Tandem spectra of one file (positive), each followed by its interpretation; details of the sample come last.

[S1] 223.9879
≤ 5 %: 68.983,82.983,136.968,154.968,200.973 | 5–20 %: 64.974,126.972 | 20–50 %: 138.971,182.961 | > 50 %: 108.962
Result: Reads as inorganic or metal-containing ion. (p = 0.80). Eluted at 33 s.

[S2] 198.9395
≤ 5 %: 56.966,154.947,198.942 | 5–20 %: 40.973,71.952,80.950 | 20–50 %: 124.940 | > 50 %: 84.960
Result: Reads as inorganic or metal-containing ion. (p = 0.80). Eluted at 35 s.

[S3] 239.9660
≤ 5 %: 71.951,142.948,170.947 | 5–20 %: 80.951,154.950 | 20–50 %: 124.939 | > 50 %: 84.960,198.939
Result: Reads as inorganic or metal-containing ion. (p = 0.80). Eluted at 35 s.

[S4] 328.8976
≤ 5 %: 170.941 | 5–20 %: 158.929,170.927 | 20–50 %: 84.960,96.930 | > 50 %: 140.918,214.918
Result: Reads as inorganic or metal-containing ion. (p = 0.80). Eluted at 35 s.

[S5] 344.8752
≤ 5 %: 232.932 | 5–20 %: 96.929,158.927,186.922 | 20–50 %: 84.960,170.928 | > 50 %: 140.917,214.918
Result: Reads as inorganic or metal-containing ion. (p = 0.80). Eluted at 35 s.

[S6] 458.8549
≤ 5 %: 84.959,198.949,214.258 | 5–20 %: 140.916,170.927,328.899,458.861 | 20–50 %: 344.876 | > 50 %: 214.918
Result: Reads as inorganic or metal-containing ion. (p = 0.80). Eluted at 35 s.

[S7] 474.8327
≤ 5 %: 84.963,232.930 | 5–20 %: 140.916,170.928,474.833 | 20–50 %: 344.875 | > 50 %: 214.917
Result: Reads as inorganic or metal-containing ion. (p = 0.80). Eluted at 35 s.

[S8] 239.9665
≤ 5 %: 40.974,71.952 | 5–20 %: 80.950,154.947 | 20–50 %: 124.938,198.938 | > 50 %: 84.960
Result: Reads as inorganic or metal-containing ion. (p = 0.80). Eluted at 37 s.

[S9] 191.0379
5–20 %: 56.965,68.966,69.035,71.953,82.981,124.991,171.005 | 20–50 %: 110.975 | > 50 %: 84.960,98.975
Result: Probably not a sample metabolite as such: calcium adduct ion, CaC6H14NOCl+. (p = 0.64). Eluted at 38 s.

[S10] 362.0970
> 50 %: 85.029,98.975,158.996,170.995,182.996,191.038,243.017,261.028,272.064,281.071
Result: Fragments with one fitting formula: 85.029 C4H5O2+. Eluted at 39 s.

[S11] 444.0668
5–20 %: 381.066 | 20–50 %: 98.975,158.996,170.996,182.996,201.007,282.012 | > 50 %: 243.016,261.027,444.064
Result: Precursor loses C6H10O5 to 282.012. Eluted at 40 s.

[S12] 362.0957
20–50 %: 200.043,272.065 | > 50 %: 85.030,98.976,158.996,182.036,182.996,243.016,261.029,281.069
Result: Precursor loses C6H10O5 to 200.043. Fragments with one fitting formula: 85.030 C4H5O2+. Eluted at 42 s.

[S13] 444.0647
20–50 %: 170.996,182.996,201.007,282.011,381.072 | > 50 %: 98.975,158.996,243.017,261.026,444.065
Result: Precursor loses C6H10O5 to 282.011. Eluted at 42 s.

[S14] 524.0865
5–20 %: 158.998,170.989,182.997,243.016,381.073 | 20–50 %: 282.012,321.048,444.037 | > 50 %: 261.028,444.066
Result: Ranked ion formulas (unconfirmed): C22H22NO12S+ (score 0.35, explains 93%). Eluted at 43 s.

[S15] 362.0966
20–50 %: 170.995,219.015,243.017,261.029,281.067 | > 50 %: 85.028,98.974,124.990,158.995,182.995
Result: Fragments with one fitting formula: 85.028 C4H5O2+. Eluted at 45 s.

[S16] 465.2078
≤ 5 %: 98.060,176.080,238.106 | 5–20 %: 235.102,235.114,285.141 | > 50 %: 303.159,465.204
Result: Tentatively COC1=C(NC(CCC(N)=O)COC2OC(CO)C(O)C(O)C2O)CC(O)(CO)CC1=O or a related isomer (C19H32N2O11, [M+H]+). (p = 0.51). Eluted at 57 s.
Chance of each structure for C19H32N2O11 [M+H]+: COC1=C(NC(CCC(N)=O)COC2OC(CO)C(O)C(O)C2O)CC(O)(CO)CC1=O 0.38; COC1=C(NC(CCC(N)=O)COC2C(CO)OC(O)C(O)C2O)CC(O)(CO)CC1=O 0.18; COC1=C(NC(CO)CCC(N)=O)CC(CO)(OC2C(CO)OC(O)C(O)C2O)CC1=O 0.03; other 0.41
Annotated peaks: 98.060: C5H8NO+; 238.106: C12H16NO4+; 303.159: C18H23O4+ (loss of CH10N2O7); 465.204: C19H33N2O11+ precursor

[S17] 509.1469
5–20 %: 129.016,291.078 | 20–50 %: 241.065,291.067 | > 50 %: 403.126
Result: Ion C18H30NaO15+, likely [M+Na]+ of C18H30O15; structure open. This scan alone may not settle the call. (p = 0.84). Eluted at 59 s.
Annotated peaks: 129.016: C3H6NaO4+; 291.067: C9H16NaO9+; 403.126: C17H23O11+ (loss of CH7NaO4)

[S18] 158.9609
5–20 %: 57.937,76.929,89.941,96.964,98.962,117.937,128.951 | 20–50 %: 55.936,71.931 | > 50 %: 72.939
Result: Reads as inorganic or metal-containing ion. (p = 0.80). Eluted at 62 s.

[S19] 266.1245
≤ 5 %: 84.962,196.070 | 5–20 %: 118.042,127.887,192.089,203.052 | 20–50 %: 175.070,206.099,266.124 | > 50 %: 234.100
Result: Ion C11H16N5O3+, likely [M+H]+ of C11H15N5O3; structure open. This scan alone may not settle the call. (p = 0.78). Eluted at 125 s.
Annotated peaks: 192.089: C8H10N5O+ (loss of C3H6O2); 234.100: C10H12N5O2+ (loss of CH4O); 266.124: C11H16N5O3+ precursor

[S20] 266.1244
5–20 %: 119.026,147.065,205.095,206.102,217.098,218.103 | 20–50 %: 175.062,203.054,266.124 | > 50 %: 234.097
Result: Ion C11H16N5O3+, likely [M+H]+ of C11H15N5O3; structure open. (p = 0.84). Eluted at 130 s.
Annotated peaks: 147.065: C7H7N4+ (loss of C4H9NO3); 175.062: C8H7N4O+ (loss of C3H9NO2); 203.054: C9H7N4O2+ (loss of C2H9NO); 218.103: C10H12N5O+ (loss of CH4O2); 234.097: C10H12N5O2+ (loss of CH4O); 266.124: C11H16N5O3+ precursor

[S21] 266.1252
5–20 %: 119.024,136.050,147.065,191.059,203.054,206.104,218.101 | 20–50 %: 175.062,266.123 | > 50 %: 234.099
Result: Ion C11H16N5O3+, likely [M+H]+ of C11H15N5O3; structure open. (p = 0.83). Eluted at 133 s.
Annotated peaks: 136.050: C6H6N3O+ (loss of C5H10N2O2); 147.065: C7H7N4+ (loss of C4H9NO3); 175.062: C8H7N4O+ (loss of C3H9NO2); 206.104: C9H12N5O+ (loss of C2H4O2); 234.099: C10H12N5O2+ (loss of CH4O); 266.123: C11H16N5O3+ precursor

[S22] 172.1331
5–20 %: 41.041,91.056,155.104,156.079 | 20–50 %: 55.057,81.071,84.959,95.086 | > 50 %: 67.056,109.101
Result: Ion formula C9H18NO2+; adduct and structure open. Much of the strong signal is not assigned to this ion. Eluted at 155 s.

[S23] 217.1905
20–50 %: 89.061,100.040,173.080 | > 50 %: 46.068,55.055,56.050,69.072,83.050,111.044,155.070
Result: Fragments with one fitting formula: 89.061 C4H9O2+, 56.050 C3H6N+, 55.055 C4H7+. Commonly read as 89.061 (polyethylene glycol unit), though other structures fit. Eluted at 158 s.

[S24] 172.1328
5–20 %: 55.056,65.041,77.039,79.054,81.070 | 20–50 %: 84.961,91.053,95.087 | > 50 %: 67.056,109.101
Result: Ion formula C9H18NO2+; adduct and structure open. This scan alone may not settle the call. Much of the strong signal is not assigned to this ion. Eluted at 159 s.

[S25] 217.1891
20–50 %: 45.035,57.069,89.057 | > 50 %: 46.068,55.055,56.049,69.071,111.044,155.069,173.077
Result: Fragments with one fitting formula: 57.069 C4H9+, 56.049 C3H6N+. Eluted at 159 s.

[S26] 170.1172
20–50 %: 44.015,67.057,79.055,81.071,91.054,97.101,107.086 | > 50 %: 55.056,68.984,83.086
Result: Ion formula C9H16NO2+; adduct and structure open. (p = 0.93). Eluted at 163 s.
Annotated peaks: 55.056: C4H7+ (loss of C5H9NO2); 79.055: C6H7+ (loss of C3H9NO2); 81.071: C6H9+ (loss of C3H7NO2); 83.086: C6H11+ (loss of C3H5NO2); 91.054: C7H7+ (loss of C2H9NO2); 97.101: C7H13+ (loss of C2H3NO2); 107.086: C8H11+ (loss of CH5NO2)

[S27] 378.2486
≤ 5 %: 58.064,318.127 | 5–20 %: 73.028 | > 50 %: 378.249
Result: Tentative composition C18H36NO7+. This scan alone may not settle the call. (p = 0.81). Eluted at 165 s.
Annotated peaks: 73.028: C3H5O2+; 378.249: C18H36NO7+ precursor

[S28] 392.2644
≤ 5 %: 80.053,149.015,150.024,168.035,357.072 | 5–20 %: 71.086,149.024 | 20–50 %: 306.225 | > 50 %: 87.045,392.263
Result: Fragments with one fitting formula: 87.045 C4H7O2+, 71.086 C5H11+. Eluted at 169 s.

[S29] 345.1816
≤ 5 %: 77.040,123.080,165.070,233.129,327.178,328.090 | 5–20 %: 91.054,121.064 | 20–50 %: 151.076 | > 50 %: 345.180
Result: Ion C19H25N2O4+, likely [M+H]+ of C19H24N2O4; structure open. (p = 0.87). Eluted at 173 s.
Annotated peaks: 77.040: C6H5+; 91.054: C7H7+; 121.064: C8H9O+; 123.080: C8H11O+; 151.076: C9H11O2+ (loss of C10H14N2O2); 165.070: C13H9+ (loss of C6H16N2O4); 233.129: C13H17N2O2+ (loss of C6H8O2); 345.180: C19H25N2O4+ precursor

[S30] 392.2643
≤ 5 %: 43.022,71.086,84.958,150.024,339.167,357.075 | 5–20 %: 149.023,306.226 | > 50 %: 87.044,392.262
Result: Ranked ion formulas (unconfirmed): C19H38NO7+ (score 0.54, explains 52%). If C19H38NO7+: peaks explained: 306.226 C15H32NO5+, 149.023 C8H5O3+, 87.044 C4H7O2+. Eluted at 175 s.

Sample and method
Source given for the study: unidentified soil organisms
Instrument: TripleTOF 5600
Study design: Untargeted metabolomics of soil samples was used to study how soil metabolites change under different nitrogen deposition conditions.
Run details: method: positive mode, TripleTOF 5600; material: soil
Data set: Nitrogen deposition soil samples
Repository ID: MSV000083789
